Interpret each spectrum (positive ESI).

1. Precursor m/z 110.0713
{(110.071, 999) C5H8N3+ precursor; (98.007, 10); (97.017, 13); (97.010, 65); (96.068, 15); (96.056, 11); (96.009, 64); (95.060, 26); (94.065, 36); (93.045, 34) C5H5N2+; (90.948, 15); (89.002, 18); (88.012, 30); (88.004, 111); (87.004, 723); (86.006, 10); (85.076, 29); (84.081, 19); (83.060, 78) C4H7N2+; (82.065, 19); (82.053, 14); (81.045, 38) C4H5N2+; (77.999, 53); (72.937, 29); (71.073, 9); (71.061, 21); (71.037, 26); (70.065, 263) C4H8N+; (70.053, 51); (70.029, 8); (69.045, 333) C3H5N2+; (68.050, 162) C4H6N+; (67.029, 17); (58.066, 10); (56.050, 26); (54.034, 16)}
Identity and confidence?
Composition C5H8N3+; not identified further. Confidence 1.00. Retention 7.7 min.

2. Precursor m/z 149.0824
{(149.082, 118) C7H9N4+ precursor; (134.071, 12); (124.087, 25); (123.092, 12); (122.071, 38); (111.079, 109); (110.084, 25); (110.071, 48) C5H8N3+; (109.076, 56) C6H9N2+; (109.064, 13); (108.068, 98); (108.056, 30); (107.060, 39); (95.060, 10); (83.060, 13); (82.065, 11); (81.045, 20); (69.045, 17); (68.050, 31); (68.033, 38); (67.029, 999) C3H3N2+}
Which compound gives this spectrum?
C7H9N4+; most likely C7H8N4 as [M+H]+. No structure assigned. Confidence 0.79. Retention 7.7 min.
Possible structures for C7H8N4 [M+H]+ (probability): (2,6-dimethylpyrimidin-4-yl)cyanamide, Cc1cc(NC#N)nc(C)n1, p=0.22 | (4,6-Dimethylpyrimidin-2-yl)cyanamide, Cc1cc(C)nc(NC#N)n1, p=0.14 | 5,7-dimethyl-[1,2,4]triazolo[1,5-a]pyrimidine, Cc1cc(C)n2ncnc2n1, p=0.10 | not listed, p=0.54

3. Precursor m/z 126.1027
{(126.103, 999) C6H12N3+ precursor; (116.972, 21); (111.092, 835); (111.056, 16); (110.096, 36); (110.079, 27); (110.071, 29); (110.060, 20); (109.076, 422) C6H9N2+; (108.081, 32); (100.087, 16); (99.092, 50) C5H11N2+; (99.055, 55); (98.071, 36) C4H8N3+; (97.076, 58) C5H9N2+; (96.081, 41); (86.084, 176); (86.060, 56); (85.076, 591) C4H9N2+; (85.040, 61); (84.081, 122) C5H10N+; (84.064, 35); (84.056, 246) C3H6N3+; (83.060, 227) C4H7N2+; (82.065, 155) C5H8N+; (81.045, 53) C4H5N2+; (72.081, 18); (71.061, 15); (70.065, 460) C4H8N+; (69.053, 24); (69.045, 24); (68.050, 419) C4H6N+; (59.061, 499) C2H7N2+; (58.066, 172) C3H8N+; (57.045, 20); (56.050, 62) C3H6N+}
Which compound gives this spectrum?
Composition C6H12N3+; not identified further. Confidence 1.00. Retention 7.7 min.

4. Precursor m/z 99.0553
{(99.055, 999) C4H7N2O+ precursor; (97.010, 11); (88.004, 21); (87.004, 43); (85.040, 161) C3H5N2O+; (83.086, 17); (83.068, 32); (83.061, 42); (83.024, 29) C3H3N2O+; (82.065, 474); (82.029, 18); (81.045, 232) C4H5N2+; (80.050, 16); (73.048, 31); (72.937, 30); (72.081, 37); (72.068, 230); (72.045, 732) C3H6NO+; (71.069, 12); (71.061, 73) C3H7N2+; (71.049, 15); (70.065, 40); (69.045, 22); (68.050, 14); (60.045, 26); (59.061, 273); (58.066, 157); (58.053, 226); (58.029, 112) C2H4NO+; (57.053, 35); (57.045, 221) C2H5N2+; (56.050, 550) C3H6N+; (55.055, 42); (55.042, 46); (55.018, 10); (54.034, 76) C3H4N+}
Which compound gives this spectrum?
C4H7N2O+; most likely C4H6N2O as [M+H]+. No structure assigned. Confidence 0.90. Retention 7.7 min.

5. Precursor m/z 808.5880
{(808.582, 23) C44H84NNaO8P+ precursor; (750.509, 17); (749.508, 33); (627.524, 10); (626.518, 43); (625.516, 94); (604.539, 16); (603.535, 25); (184.073, 910); (164.992, 14); (147.985, 23); (146.982, 999) C2H5NaO4P+; (135.117, 14); (125.000, 47); (123.117, 20); (121.101, 17); (111.117, 11); (109.101, 42) C8H13+; (107.086, 17); (97.101, 37); (95.085, 91) C7H11+; (93.070, 20); (87.100, 28); (86.096, 519) C5H12N+; (85.101, 29); (83.086, 41) C6H11+; (81.070, 80) C6H9+; (79.054, 17); (71.086, 42) C5H11+; (71.073, 38); (69.070, 44) C5H9+; (67.055, 57) C5H7+; (60.081, 21); (57.070, 45) C4H9+; (55.055, 19)}
What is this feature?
Ion formula probably C44H84NNaO8P+. Likely class: Glycerophospholipids. A better scan would help confirm this. Confidence 0.72. Retention 7.7 min.

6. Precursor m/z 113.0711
{(113.071, 175) C5H9N2O+ precursor; (111.055, 36); (100.006, 38); (99.006, 95); (98.007, 159); (97.084, 44); (97.076, 100); (96.081, 635); (95.060, 145) C5H7N2+; (91.001, 85); (90.001, 138); (89.002, 231); (86.060, 42) C4H8NO+; (85.076, 206) C4H9N2+; (84.064, 56); (83.060, 999) C4H7N2+; (79.054, 33); (73.076, 34); (72.937, 97); (72.081, 293); (72.045, 62) C3H6NO+; (71.069, 64); (71.061, 255) C3H7N2+; (71.056, 47); (71.037, 289); (70.065, 868) C4H8N+; (70.053, 510); (70.029, 39); (68.050, 60) C4H6N+; (60.045, 95) C2H6NO+; (59.061, 32); (58.066, 99) C3H8N+; (56.050, 86) C3H6N+; (55.055, 61) C4H7+; (55.018, 37); (54.034, 171) C3H4N+}
Best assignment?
C5H9N2O+; most likely C5H8N2O as [M+H]+. No structure assigned. Confidence 0.76. Retention 7.8 min.

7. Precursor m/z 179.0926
{(179.093, 162) C8H11N4O+ precursor; (162.102, 19); (161.082, 38); (157.974, 41); (155.975, 92); (139.988, 138); (139.964, 31); (139.098, 50); (138.103, 57); (138.086, 74); (138.066, 19); (137.107, 38); (137.082, 999) C6H9N4+; (136.087, 49) C7H10N3+; (129.979, 80); (128.951, 20); (122.071, 28); (120.056, 54) C6H6N3+; (116.972, 380); (114.959, 35); (113.964, 29); (112.087, 24); (111.968, 149); (111.092, 29); (110.071, 52) C5H8N3+; (109.076, 24); (99.055, 26); (98.961, 32); (97.076, 42) C5H9N2+; (96.056, 43) C4H6N3+; (95.060, 248) C5H7N2+; (83.060, 19); (81.045, 22); (70.065, 23); (69.045, 19); (68.050, 44) C4H6N+}
What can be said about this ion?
C8H11N4O+; most likely C8H10N4O as [M+H]+. No structure assigned. Confidence 0.82. Retention 7.8 min.

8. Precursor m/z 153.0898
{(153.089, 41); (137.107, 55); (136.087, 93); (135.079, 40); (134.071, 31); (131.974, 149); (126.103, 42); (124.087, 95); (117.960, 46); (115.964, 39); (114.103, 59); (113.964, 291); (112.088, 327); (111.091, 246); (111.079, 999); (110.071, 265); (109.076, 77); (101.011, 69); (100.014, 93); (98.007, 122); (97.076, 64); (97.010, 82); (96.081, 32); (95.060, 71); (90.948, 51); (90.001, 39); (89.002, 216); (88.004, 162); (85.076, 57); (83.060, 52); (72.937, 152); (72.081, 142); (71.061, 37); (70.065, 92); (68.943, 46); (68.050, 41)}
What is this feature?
Precursor loses C2H2O to 111.079. Small ions: 109.076 C6H9N2+, 97.076 C5H9N2+, 95.060 C5H7N2+, 85.076 C4H9N2+, 83.060 C4H7N2+, 72.081 C4H10N+. No confident formula. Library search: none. Retention 7.8 min.

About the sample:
Species: Mus musculus
Mass spectrometer: Q-Exactive
Preparation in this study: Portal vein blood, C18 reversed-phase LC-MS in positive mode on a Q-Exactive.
This injection: treatment: air (control); medium: high-fat diet; material: portal vein blood; genotype: LDLR knockout; time: 8 weeks; method: C18 reversed-phase, positive mode, Q-Exactive; latitude and longitude as deposited: 32.84 N, 117.26 W
Dataset: Mouse Blood Metabolites
Keywords: Mouse, Blood
